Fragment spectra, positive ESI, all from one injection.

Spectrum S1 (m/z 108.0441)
> 51.025 333
> 53.039 999 <C4H5+>
> 78.030 333
> 80.050 666 <C5H6N+>
> 81.039 333
Result: C6H6NO+; most likely C6H5NO as [M+H]+. No structure assigned. This scan alone may not settle the call. (p = 0.85). RT 442 s.
Ranked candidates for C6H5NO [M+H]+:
- Pyridine-3-carbaldehyde, O=Cc1cccnc1, p=19%
- Pyridine-2-carbaldehyde, O=Cc1ccccn1, p=5%
- not listed, p=76%

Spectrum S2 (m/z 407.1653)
> 60.044 35
> 84.046 118 <C4H6NO+>
> 96.043 37
> 98.058 39
> 126.053 667 <C6H8NO2+>
> 138.055 999 <C7H8NO2+>
> 144.063 236
> 168.067 202
> 186.074 231
> 204.087 276 <C8H14NO5+>
Result: Tentatively NAGOS-2, CC(=O)NC1C(O)OC(CO)C(OC2OC(CO)C(O)C(O)C2NC(C)=O)C1O (C16H28N2O11, [M+H-H2O]+). Likely class: Organooxygen compounds. (p = 0.69). RT 441 s.
Ranked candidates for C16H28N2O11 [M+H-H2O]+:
- NAGOS-2, CC(=O)NC1C(O)OC(CO)C(OC2OC(CO)C(O)C(O)C2NC(C)=O)C1O, p=69%
- GlcpNAc-(1->3)-GalpNAc, CC(=O)NC1C(OC2C(O)C(CO)OC(O)C2NC(C)=O)OC(CO)C(O)C1O, p=7%
- CC(=O)NC1C(O)OC(COC2OC(CO)C(O)C(O)C2NC(C)=O)C(O)C1O, p=3%
- not listed, p=21%

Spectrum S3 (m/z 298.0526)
> 55.016 55
> 74.022 83
> 76.021 83 <C2H6NS+>
> 84.042 111
> 85.042 139
> 92.015 170 <C2H6NOS+>
> 112.043 224
> 113.034 111 <C4H5N2O2+>
> 120.011 111 <C3H6NO2S+>
> 122.025 368
> 130.049 590 <C5H8NO3+>
> 131.046 265 <C4H7N2O3+>
> 131.987 83
> 136.056 83
> 151.981 83
> 177.032 999 <C5H9N2O3S+>
> 179.042 139
> 235.012 83
Result: Likely Cystinylglycine, NC(CSSCC(N)C(=O)NCC(=O)O)C(=O)O or a close isomer (C8H15N3O5S2, [M+H]+). Likely class: Carboxylic acids and derivatives. (p = 0.81). RT 436 s.
Ranked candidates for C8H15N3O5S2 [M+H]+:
- Cystinylglycine, NC(CSSCC(N)C(=O)NCC(=O)O)C(=O)O, p=81%
- NCC(=O)NC(CSSCC(N)C(=O)O)C(=O)O, p=4%
- not listed, p=15%

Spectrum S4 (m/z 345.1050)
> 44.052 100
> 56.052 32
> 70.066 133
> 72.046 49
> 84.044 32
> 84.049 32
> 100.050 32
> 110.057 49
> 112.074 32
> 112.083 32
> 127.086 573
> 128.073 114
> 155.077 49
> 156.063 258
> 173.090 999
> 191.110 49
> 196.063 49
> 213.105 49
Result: Composition C10H22N2O9P+; not identified further. This scan alone may not settle the call. Much of the strong signal is not assigned to this ion. RT 437 s.

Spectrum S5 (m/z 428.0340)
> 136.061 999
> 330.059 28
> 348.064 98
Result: Likely Adenosine 5'-diphosphate, Nc1ncnc2c1ncn2C1OC(COP(=O)(O)OP(=O)(O)O)C(O)C1O or a close isomer (C10H15N5O10P2, [M+H]+). Likely class: Purine nucleotides. (p = 0.87). RT 438 s.
Ranked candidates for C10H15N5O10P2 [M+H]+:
- Adenosine 5'-diphosphate, Nc1ncnc2c1ncn2C1OC(COP(=O)(O)OP(=O)(O)O)C(O)C1O, p=35%
- Adenosine 3',5'-diphosphate, Nc1ncnc2c1ncn2C1OC(COP(=O)(O)O)C(OP(=O)(O)O)C1O, p=5%
- not listed, p=60%

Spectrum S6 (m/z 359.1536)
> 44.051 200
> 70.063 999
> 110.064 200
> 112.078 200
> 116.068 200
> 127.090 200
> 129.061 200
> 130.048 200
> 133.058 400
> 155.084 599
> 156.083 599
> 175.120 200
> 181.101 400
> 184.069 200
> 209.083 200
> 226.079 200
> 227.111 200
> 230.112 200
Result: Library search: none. Formula: undetermined. Precursor loses C5H7NO3 to 230.112, C5H8O4 to 227.111. RT 440 s.

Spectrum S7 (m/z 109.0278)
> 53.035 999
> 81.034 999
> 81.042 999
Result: Composition C6H5O2+; not identified further. This scan alone may not settle the call. Much of the strong signal is not assigned to this ion. RT 442 s.

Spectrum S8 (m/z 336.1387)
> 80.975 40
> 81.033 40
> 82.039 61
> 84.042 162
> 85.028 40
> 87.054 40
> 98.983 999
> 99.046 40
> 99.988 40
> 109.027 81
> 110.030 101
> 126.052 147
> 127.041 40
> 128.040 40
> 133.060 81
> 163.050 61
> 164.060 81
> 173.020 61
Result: Tentative composition C12H22N3O8+. This scan alone may not settle the call. Much of the strong signal is not assigned to this ion. The spectrum may be mixed. RT 440 s.

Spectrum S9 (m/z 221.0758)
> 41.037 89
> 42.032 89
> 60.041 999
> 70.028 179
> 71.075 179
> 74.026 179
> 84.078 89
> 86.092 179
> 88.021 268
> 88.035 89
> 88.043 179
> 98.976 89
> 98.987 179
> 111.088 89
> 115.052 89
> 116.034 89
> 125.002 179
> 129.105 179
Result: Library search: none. Formula: undetermined. Low-mass fragments fit 116.034 C4H6NO3+, 70.028 C3H4NO+, 42.032 C2H4N+, 41.037 C3H5+. RT 437 s.

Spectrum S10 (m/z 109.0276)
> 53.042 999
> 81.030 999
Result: Tentative composition C6H5O2+. This ion alone may not settle the call. RT 442 s.

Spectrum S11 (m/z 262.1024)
> 74.024 64 <C2H4NO2+>
> 76.040 897 <C2H6NO2+>
> 83.062 180 <C4H7N2+>
> 84.043 999 <C4H6NO+>
> 86.095 149
> 87.050 64
> 88.038 84 <C3H6NO2+>
> 96.044 153 <C5H6NO+>
> 97.027 419
> 124.045 64
> 130.049 282 <C5H8NO3+>
> 133.058 273
> 134.046 144 <C4H8NO4+>
> 141.064 75 <C6H9N2O2+>
> 142.051 183 <C6H8NO3+>
> 181.065 64
> 184.967 371
> 199.071 64 <C8H11N2O4+>
Result: C9H16N3O6+; most likely C9H15N3O6 as [M+H]+. No structure assigned. Likely class: Carboxylic acids and derivatives. This scan alone may not settle the call. (p = 0.90). RT 439 s.
Ranked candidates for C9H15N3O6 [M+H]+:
- NC(CCC(=O)NCC(=O)NCC(=O)O)C(=O)O, p=17%
- not listed, p=83%

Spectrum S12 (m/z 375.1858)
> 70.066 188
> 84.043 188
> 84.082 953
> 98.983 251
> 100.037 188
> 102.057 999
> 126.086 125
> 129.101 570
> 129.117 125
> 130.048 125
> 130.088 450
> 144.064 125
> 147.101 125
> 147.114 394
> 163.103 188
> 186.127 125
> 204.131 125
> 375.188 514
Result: C15H27N4O7+; most likely C15H26N4O7 as [M+H]+. No structure assigned. RT 439 s.

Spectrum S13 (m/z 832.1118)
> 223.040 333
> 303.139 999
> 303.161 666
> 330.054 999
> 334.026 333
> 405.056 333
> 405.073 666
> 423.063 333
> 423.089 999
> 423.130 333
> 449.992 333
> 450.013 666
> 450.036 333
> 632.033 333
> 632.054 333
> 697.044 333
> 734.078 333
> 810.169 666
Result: [M+Na]+ of C23H38N7O17P3S, probably Acetyl-CoA, CC(=O)SCCNC(=O)CCNC(=O)C(O)C(C)(C)COP(=O)(O)OP(=O)(O)OCC1OC(n2cnc3c(N)ncnc32)C(O)C1OP(=O)(O)O. Likely class: Fatty Acyls. (p = 0.84). RT 435 s.
Ranked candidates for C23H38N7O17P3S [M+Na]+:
- Acetyl-CoA, CC(=O)SCCNC(=O)CCNC(=O)C(O)C(C)(C)COP(=O)(O)OP(=O)(O)OCC1OC(n2cnc3c(N)ncnc32)C(O)C1OP(=O)(O)O, p=84%
- not listed, p=16%

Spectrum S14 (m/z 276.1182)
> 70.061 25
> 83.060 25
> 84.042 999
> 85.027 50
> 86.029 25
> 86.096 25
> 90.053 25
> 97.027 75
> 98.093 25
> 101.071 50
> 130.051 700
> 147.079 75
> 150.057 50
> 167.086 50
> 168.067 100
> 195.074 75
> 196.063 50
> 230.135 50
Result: Composition C10H18N3O6+; not identified further. RT 437 s.

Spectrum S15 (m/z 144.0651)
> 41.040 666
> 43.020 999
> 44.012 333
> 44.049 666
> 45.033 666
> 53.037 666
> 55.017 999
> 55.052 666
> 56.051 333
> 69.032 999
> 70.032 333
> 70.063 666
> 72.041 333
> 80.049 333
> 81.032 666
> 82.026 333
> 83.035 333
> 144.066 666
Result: Tentative composition C6H10NO3+. RT 442 s.

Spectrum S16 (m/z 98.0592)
> 42.039 500
> 44.013 999 <CH2NO+>
> 53.037 999 <C4H5+>
> 68.051 500
> 70.066 500 <C4H8N+>
Result: Tentative composition C5H8NO+. (p = 0.59). RT 441 s.

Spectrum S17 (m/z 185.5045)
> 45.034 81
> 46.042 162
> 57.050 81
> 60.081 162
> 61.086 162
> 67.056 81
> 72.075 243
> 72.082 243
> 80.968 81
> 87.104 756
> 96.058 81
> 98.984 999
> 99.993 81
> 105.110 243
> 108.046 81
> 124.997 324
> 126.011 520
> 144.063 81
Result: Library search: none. Formula: undetermined. The spectrum may be mixed. RT 443 s.

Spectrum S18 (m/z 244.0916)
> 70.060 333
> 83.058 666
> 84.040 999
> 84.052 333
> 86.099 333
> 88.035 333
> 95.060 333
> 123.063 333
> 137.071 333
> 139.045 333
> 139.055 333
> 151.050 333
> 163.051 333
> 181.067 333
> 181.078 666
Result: Tentative composition C9H14N3O5+. This ion alone may not settle the call. RT 439 s.

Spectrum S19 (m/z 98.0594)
> 42.032 500 <C2H4N+>
> 53.041 999
> 70.066 500 <C4H8N+>
Result: Tentative composition C5H8NO+. May be an in-source fragment. (p = 0.82). RT 442 s.

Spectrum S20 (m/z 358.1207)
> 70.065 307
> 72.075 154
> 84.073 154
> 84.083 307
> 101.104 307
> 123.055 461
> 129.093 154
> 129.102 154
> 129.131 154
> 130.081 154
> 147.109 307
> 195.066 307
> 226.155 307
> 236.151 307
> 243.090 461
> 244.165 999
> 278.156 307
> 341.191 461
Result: Tentative composition C12H21N3NaO8+. This scan alone may not settle the call. The spectrum may be mixed. RT 435 s.

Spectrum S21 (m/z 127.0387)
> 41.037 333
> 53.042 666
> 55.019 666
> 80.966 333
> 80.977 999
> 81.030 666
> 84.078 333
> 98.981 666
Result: Composition C6H7O3+; not identified further. Much of the strong signal is not assigned to this ion. RT 442 s.

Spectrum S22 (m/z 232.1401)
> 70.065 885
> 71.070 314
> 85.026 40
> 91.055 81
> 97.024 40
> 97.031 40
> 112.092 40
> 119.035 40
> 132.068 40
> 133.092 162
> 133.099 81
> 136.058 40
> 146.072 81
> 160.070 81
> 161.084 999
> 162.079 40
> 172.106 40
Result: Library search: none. Formula: undetermined. Low-mass fragments fit 70.065 C4H8N+. Often a marker: 70.065 (proline immonium); isomers are possible. RT 435 s.

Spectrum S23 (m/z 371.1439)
> 60.045 91 <C2H6NO+>
> 73.047 45
> 81.030 45
> 84.043 191 <C4H6NO+>
> 96.034 68
> 97.024 45
> 97.030 45 <C5H5O2+>
> 98.053 91
> 98.061 91 <C5H8NO+>
> 108.045 68 <C6H6NO+>
> 109.027 45 <C6H5O2+>
> 122.064 68
> 126.056 582
> 138.051 999
> 144.064 567 <C6H10NO3+>
> 168.063 278
> 186.083 113
> 204.083 91
Result: C16H23N2O8+; most likely C16H22N2O8 as [M+H]+. No structure assigned. (p = 0.76). RT 442 s.

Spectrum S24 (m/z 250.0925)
> 41.038 60 <C3H5+>
> 58.992 30
> 69.029 91
> 73.032 30
> 76.037 30
> 84.040 60
> 85.027 30
> 85.039 30
> 88.033 30
> 97.030 999 <C5H5O2+>
> 100.020 91
> 101.020 30
> 112.019 30
> 112.029 30
> 116.019 30
> 117.015 60
> 136.062 522 <C5H6N5+>
> 140.021 60
Result: Composition C10H12N5O3+; not identified further. This scan alone may not settle the call. (p = 0.97). RT 437 s.
Ranked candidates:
- Adenosine, Nc1ncnc2c1ncn2C1OC(CO)C(O)C1O as [M+H-H2O]+, p=30%
- Nc1ncnc2c1ncn2C1OC(CO)=CC1O as [M+H]+, p=5%
- not listed, p=65%

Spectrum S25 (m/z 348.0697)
> 97.028 65 <C5H5O2+>
> 136.059 999 <C4H10NO4+>
Result: Tentatively adenosine 5'-monophosphate, Nc1ncnc2c1ncn2C1OC(COP(=O)(O)O)C(O)C1O (C10H14N5O7P, [M+H]+). Likely class: Purine nucleotides. (p = 0.68). RT 440 s.
Ranked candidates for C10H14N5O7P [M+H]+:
- adenosine 5'-monophosphate, Nc1ncnc2c1ncn2C1OC(COP(=O)(O)O)C(O)C1O, p=68%
- 2'-Adenylic acid, Nc1ncnc2c1ncn2C1OC(CO)C(O)C1OP(=O)(O)O, p=4%
- 3'-AMP, Nc1ncnc2c1ncn2C1OC(CO)C(OP(=O)(O)O)C1O, p=3%
- not listed, p=25%

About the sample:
Organism or sample type: Homo sapiens
Mass spectrometer: ABI Sciex 6600 TripleTOF
Material: Cultured cells
Genotype: circLARP2 knockout
Strain: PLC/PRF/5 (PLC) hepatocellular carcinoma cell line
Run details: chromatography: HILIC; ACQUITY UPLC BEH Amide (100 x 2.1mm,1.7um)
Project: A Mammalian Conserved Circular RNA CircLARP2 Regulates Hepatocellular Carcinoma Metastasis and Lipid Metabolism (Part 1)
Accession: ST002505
